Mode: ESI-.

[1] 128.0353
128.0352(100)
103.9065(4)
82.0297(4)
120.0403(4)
Ion formula C5H6NO3-; adduct and structure open.

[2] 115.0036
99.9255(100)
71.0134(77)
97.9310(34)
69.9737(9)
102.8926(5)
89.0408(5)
Ion C4H3O4-, likely [M-H]- of C4H4O4; structure open.

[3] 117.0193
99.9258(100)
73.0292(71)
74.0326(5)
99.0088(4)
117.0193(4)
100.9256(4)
Likely Succinic acid, O=C(O)CCC(=O)O (C4H6O4, [M-H]-).

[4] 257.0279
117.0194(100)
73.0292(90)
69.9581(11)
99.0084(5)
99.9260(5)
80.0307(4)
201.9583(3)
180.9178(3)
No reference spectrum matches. Formula: undetermined.

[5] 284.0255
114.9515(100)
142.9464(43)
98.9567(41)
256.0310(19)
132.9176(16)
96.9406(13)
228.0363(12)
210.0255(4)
Likely inorganic or metal-containing ion. (p = 0.80).

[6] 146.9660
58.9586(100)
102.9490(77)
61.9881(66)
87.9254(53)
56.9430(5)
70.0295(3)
Likely inorganic or metal-containing ion. (p = 0.80).

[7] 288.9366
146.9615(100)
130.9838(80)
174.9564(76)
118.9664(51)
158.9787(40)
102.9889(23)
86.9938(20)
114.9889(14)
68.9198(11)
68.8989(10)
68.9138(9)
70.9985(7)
Likely inorganic or metal-containing ion. (p = 0.80).

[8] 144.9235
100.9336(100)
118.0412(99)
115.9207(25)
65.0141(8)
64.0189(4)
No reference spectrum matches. Formula: undetermined. Precursor loses CO2 to 100.9336.

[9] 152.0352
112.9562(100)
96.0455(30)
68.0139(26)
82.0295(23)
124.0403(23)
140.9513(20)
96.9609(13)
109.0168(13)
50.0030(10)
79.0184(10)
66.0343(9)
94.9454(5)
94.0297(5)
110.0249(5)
Ion C7H6NO3-, likely [M-H]- of C7H7NO3; structure open. Some main peaks are unassigned, so the spectrum may be mixed.

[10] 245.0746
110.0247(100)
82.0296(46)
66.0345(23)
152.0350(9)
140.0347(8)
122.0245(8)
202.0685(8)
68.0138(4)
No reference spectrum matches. Candidate ion formulas, none certain: C10H11F2N2O3- 0.47.

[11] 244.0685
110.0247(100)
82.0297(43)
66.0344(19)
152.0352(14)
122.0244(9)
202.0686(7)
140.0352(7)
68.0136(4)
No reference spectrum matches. Candidate ion formulas, none certain: C7H18NO4S2- 0.10.

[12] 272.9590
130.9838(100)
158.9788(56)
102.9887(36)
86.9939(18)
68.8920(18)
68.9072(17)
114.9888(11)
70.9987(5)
Likely inorganic or metal-containing ion. (p = 0.80).

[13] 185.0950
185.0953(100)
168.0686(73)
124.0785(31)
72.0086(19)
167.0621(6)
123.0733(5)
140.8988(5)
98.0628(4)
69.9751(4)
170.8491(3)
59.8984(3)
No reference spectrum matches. Formula: undetermined. Precursor loses NH3 to 168.0686.

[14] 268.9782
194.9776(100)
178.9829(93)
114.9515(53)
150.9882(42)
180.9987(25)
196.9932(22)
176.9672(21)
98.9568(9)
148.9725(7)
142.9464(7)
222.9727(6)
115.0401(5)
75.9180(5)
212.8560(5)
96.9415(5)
Likely inorganic or metal-containing ion. (p = 0.65).

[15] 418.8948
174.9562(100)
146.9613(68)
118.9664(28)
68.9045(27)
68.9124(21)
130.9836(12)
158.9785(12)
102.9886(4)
Likely inorganic or metal-containing ion. (p = 0.80).

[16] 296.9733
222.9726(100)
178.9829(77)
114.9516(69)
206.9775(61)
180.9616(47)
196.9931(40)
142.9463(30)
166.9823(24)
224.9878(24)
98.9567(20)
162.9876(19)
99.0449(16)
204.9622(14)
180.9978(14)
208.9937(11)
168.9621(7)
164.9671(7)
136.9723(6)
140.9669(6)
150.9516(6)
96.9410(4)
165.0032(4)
Likely inorganic or metal-containing ion. (p = 0.80).

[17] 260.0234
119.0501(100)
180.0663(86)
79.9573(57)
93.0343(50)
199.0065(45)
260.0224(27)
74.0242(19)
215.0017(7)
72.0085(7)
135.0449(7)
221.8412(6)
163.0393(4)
Likely tyrosine O-sulfate, NC(Cc1ccc(OS(=O)(=O)O)cc1)C(=O)O (C9H11NO6S, [M-H]-). Likely class: Carboxylic acids and derivatives. (p = 0.78).
Ranked candidates for C9H11NO6S [M-H]-: tyrosine O-sulfate, NC(Cc1ccc(OS(=O)(=O)O)cc1)C(=O)O (78%) | not listed (22%)
Peak assignments: 260.0224: C9H10NO6S- precursor | 215.0017: C8H7O5S- loss of CH3NO | 199.0065: C8H7O4S- loss of CH3NO2 | 180.0663: C9H10NO3- loss of SO3 | 163.0393: C9H7O3- loss of H3NO3S | 135.0449: C8H7O2- loss of CH3NO4S | 119.0501: C8H7O- loss of CH3NO5S | 93.0343: C6H5O- loss of C3H5NO5S | 74.0242: C2H4NO2- glycinate | 72.0085: C2H2NO2- loss of C7H8O4S

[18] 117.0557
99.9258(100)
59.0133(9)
Ion C5H9O3-, likely [M-H]- of C5H10O3; structure open.

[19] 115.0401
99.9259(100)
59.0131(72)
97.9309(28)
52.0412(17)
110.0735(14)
Ion C5H7O3-, likely [M-H]- of C5H8O3; structure open.

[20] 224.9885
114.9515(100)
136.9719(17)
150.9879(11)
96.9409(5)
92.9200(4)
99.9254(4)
Likely inorganic or metal-containing ion. (p = 0.65).

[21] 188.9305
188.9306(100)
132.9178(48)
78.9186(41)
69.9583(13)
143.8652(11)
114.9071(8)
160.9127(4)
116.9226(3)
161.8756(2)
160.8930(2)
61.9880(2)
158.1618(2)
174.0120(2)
Ion C4H2BrN2O2-, likely [M-H]- of C4H3BrN2O2; structure open.

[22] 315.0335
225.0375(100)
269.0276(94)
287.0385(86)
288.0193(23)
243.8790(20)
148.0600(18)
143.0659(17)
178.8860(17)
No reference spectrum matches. Candidate ion formulas, none certain: C16H11O5S- 0.87. If C16H11O5S-: fragments: 287.0385 C15H11O4S-, 269.0276 C15H9O3S-, 225.0375 C14H9OS-. Precursor loses CO to 287.0385, CH2O2 to 269.0276.
